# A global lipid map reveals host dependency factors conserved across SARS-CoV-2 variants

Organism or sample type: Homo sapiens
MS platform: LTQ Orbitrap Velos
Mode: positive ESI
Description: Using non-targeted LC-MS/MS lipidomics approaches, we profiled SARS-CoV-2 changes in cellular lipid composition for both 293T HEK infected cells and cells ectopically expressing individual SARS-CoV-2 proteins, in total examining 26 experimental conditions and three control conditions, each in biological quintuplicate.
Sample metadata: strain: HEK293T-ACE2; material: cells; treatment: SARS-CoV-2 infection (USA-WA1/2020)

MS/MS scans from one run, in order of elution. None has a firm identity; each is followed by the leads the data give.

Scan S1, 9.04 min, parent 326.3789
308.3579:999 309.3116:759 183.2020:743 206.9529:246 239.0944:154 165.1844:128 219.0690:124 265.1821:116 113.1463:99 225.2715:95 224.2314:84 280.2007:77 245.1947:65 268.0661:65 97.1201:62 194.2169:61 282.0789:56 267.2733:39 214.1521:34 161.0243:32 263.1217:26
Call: Ion formula probably C22H48N+. This scan alone may not settle the call. Some main peaks are unassigned, so the spectrum may be mixed.

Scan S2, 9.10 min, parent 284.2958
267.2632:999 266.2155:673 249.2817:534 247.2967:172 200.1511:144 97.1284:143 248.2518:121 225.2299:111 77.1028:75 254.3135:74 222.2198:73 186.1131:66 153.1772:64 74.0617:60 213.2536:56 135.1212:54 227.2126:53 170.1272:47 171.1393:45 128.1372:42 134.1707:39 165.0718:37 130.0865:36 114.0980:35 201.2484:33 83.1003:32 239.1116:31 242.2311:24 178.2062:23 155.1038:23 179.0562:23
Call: Ion formula probably C18H38NO+. Some main peaks are unassigned, so the spectrum may be mixed.

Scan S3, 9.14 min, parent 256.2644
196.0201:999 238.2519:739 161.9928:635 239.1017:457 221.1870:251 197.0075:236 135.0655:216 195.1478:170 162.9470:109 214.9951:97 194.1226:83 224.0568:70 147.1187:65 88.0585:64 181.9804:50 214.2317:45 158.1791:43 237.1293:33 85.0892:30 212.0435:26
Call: Ion formula probably C16H34NO+. This scan alone may not settle the call. Some main peaks are unassigned, so the spectrum may be mixed.

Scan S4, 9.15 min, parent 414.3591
414.3593:999[precursor] 99.0443:645[C5H7O2+] 355.2850:107[C21H39O4+ (C3H9N lost)] 350.1866:26 338.9881:26 109.0947:24 109.1016:22 342.1562:21 199.1168:20 95.0985:18
Call: Likely the lipid CAR 17:0 (C24H48NO4, [M]+). Confidence 0.81.

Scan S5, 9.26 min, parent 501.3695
346.3346:999[C23H42N2+•] 169.0268:229 187.0371:58 315.3396:33 440.3138:28 272.2965:27 112.9996:23
Call: Ion formula probably C30H49N2O4+. Confidence 0.62.
Possible structures for C30H48N2O4 [M+H]+ (probability): Vicenistatin, CNC1C(O)CC(OC2CC=C(C)CC(C)=CC=CCCC(C)CNC(=O)C=CC=CC2C)OC1C (0.41); something else (0.59)

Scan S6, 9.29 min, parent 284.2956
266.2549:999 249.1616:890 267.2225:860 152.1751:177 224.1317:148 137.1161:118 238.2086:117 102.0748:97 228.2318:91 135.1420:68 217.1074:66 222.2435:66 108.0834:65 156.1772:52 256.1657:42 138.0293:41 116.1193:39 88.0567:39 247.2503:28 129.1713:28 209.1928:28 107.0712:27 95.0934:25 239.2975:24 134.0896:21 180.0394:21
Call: Ion formula probably C18H38NO+. Some main peaks are unassigned, so the spectrum may be mixed.

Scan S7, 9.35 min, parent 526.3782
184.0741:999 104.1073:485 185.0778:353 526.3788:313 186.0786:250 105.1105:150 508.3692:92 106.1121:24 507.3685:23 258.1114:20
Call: Ion formula probably C26H55NO7P+. The selected precursor is its M+2 isotope peak. Confidence 0.80.

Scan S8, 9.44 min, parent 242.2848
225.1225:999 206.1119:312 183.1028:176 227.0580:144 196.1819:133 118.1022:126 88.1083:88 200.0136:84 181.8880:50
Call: Composition C16H36N+; not identified further. Some main peaks are unassigned, so the spectrum may be mixed.

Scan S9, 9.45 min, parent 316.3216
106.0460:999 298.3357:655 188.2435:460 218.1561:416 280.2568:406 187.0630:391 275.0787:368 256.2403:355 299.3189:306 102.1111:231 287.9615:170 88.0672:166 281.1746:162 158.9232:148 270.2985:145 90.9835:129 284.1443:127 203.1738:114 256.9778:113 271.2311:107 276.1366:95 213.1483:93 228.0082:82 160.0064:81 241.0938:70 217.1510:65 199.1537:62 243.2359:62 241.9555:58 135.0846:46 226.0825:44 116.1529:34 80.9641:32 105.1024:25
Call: Ion formula probably C19H42NO2+. Some main peaks are unassigned, so the spectrum may be mixed.

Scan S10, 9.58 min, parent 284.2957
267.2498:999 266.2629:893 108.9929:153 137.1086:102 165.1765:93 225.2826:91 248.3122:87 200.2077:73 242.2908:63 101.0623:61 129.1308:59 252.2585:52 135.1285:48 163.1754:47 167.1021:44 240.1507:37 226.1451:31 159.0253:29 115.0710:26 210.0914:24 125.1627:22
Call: Ion formula probably C18H38NO+. Some main peaks are unassigned, so the spectrum may be mixed.

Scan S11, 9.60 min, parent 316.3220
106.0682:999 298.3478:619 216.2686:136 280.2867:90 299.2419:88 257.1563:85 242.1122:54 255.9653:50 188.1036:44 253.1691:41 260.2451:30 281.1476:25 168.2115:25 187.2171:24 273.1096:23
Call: Ion formula probably C19H42NO2+. Some main peaks are unassigned, so the spectrum may be mixed.

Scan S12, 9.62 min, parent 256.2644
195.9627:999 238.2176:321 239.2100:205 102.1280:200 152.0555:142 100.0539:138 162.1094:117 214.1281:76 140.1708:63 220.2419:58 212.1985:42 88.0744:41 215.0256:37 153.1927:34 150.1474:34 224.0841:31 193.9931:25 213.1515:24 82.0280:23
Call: Composition C16H34NO+; not identified further. This scan alone may not settle the call. Some main peaks are unassigned, so the spectrum may be mixed.

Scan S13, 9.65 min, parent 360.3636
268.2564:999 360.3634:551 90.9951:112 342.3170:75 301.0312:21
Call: Ion formula probably C25H46N+. Some main peaks are unassigned, so the spectrum may be mixed.

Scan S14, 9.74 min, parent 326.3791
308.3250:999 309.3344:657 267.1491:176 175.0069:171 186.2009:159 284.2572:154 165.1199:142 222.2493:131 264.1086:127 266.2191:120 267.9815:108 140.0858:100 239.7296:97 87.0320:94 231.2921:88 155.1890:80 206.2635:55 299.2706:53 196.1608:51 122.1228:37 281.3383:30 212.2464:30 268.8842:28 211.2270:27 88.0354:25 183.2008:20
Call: Ion formula probably C22H48N+. Some main peaks are unassigned, so the spectrum may be mixed.

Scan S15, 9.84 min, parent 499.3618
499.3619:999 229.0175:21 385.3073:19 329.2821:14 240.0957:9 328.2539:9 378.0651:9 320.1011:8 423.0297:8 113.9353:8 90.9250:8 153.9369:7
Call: Ion formula probably C26H52NaO7+. Another ion of the same compound would help confirm this.

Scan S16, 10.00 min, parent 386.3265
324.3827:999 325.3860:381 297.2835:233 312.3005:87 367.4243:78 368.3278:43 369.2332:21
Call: Ion formula probably C22H44NO4+. This scan alone may not settle the call. Some main peaks are unassigned, so the spectrum may be mixed.
